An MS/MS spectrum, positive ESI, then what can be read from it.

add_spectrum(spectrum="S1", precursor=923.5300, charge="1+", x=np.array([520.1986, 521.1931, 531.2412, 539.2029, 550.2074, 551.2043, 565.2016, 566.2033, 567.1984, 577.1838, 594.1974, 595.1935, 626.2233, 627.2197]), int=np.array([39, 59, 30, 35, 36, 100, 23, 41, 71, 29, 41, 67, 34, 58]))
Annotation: No confident formula. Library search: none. Eluted at 0.8 min.

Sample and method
Source: Euphorbiaceae
Mass spectrometer: Q-Exactive Plus
Preparation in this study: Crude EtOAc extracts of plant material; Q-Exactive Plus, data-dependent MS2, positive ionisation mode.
Run details: method: Q-Exactive Plus, ddMS2, positive mode; setting: New Caledonia; material: plant crude extract; extract: ethyl acetate
Study: New Caledonian Euphorbiaceae part1
Repository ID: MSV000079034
